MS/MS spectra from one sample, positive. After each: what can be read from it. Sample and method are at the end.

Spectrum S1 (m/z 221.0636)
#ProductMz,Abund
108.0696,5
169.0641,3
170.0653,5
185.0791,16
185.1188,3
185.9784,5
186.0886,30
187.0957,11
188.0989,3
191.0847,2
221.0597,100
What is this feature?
Likely calcium adduct ion: CaC9H13N2O2+. This scan alone may not settle the call. Retention time: 69 s.

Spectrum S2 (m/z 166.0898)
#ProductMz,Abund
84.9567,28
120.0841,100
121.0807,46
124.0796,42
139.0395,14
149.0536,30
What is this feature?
Losses from the precursor: C2H2O to 124.0796, CH2O2 to 120.0841. Retention time: 85 s.

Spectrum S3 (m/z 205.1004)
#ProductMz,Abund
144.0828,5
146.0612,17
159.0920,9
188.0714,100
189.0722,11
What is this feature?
Assigned ions: 188.0714 C11H10NO2+, 159.0920 C10H11N2+, 146.0612 C9H8NO+, 144.0828 C10H10N+. Likely Tryptophan, NC(Cc1c[nH]c2ccccc12)C(=O)O (C11H12N2O2, [M+H]+). Class: Indoles and derivatives. Retention time: 51 s.
Structure candidates for C11H12N2O2 [M+H]+, most likely first: 0.83 Tryptophan, NC(Cc1c[nH]c2ccccc12)C(=O)O; 0.17 not listed

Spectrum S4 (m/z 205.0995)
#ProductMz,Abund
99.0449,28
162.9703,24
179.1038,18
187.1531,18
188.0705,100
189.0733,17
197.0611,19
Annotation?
Assigned ions: 188.0705 C11H10NO2+, 99.0449 C5H7O2+. Best ion formula, uncertain: C11H13N2O2+. Retention time: 90 s.

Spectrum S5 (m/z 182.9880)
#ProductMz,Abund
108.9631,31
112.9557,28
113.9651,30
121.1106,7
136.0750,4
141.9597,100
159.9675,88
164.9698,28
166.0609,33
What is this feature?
Reads as inorganic or metal-containing ion. Retention time: 64 s.

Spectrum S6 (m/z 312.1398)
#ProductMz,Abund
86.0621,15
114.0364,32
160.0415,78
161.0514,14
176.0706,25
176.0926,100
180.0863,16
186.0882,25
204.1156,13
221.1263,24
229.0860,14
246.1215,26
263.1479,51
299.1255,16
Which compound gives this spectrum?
Fragments with one fitting formula: 86.0621 C4H8NO+. Retention time: 69 s.

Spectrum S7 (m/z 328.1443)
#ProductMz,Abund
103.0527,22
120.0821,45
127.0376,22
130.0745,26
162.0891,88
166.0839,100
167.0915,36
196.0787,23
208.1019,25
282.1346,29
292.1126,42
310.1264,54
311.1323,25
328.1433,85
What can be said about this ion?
Best ion formula, uncertain: C15H22NO7+. This spectrum alone may not be enough to confirm it. Retention time: 56 s.

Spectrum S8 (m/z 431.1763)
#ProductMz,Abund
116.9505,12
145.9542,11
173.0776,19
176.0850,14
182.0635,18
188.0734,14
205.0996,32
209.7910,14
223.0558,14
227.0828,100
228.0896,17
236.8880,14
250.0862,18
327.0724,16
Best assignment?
Best ion formula, uncertain: C22H24N4NaO4+. This scan alone may not settle the call. Retention time: 65 s.

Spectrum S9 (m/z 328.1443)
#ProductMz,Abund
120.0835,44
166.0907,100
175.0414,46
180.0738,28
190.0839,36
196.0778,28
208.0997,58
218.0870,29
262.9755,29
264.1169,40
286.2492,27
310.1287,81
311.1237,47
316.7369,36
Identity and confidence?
Losses from the precursor: C6H10O5 to 166.0907. Best ion formula, uncertain: C15H22NO7+. This spectrum alone may not be enough to confirm it. Retention time: 58 s.

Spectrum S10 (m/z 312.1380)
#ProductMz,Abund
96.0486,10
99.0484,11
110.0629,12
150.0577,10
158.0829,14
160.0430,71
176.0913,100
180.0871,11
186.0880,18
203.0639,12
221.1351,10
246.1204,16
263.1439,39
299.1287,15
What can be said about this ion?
Unassigned. Retention time: 67 s.

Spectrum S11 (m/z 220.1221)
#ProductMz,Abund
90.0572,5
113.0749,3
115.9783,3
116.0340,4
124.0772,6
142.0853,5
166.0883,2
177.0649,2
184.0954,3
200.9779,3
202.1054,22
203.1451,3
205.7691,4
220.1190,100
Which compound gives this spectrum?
Losses from the precursor: 3 H2O to 166.0883. The ion is C9H18NO5+. This scan alone may not settle the call. Retention time: 51 s.

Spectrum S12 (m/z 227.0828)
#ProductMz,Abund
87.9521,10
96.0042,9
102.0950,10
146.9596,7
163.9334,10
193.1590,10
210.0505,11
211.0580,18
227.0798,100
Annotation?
The ion is C11H12N2NaO2+. Another ion of the same compound would help confirm this. Retention time: 58 s.

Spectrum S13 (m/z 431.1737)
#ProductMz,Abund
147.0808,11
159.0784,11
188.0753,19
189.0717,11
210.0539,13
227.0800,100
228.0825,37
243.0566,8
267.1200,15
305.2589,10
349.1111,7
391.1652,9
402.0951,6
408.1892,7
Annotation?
Best ion formula, uncertain: C22H24N4NaO4+. This scan alone may not settle the call. Retention time: 66 s.

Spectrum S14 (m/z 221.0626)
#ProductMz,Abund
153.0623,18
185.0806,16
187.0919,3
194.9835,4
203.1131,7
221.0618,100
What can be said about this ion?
The ion is C10H10ClN4+. This scan alone may not settle the call. Retention time: 72 s.

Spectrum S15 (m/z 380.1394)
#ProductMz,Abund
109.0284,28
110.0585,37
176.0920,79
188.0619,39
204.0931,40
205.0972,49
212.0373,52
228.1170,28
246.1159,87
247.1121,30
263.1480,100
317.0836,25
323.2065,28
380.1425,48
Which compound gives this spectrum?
Unassigned. Retention time: 59 s.

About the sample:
Source: Homo sapiens
MS platform: maXis
Preparation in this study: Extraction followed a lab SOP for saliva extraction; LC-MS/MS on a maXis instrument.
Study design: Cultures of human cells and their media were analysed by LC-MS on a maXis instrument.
Sample: material: cell culture; method: maXis
Study: Human cell cultures
MassIVE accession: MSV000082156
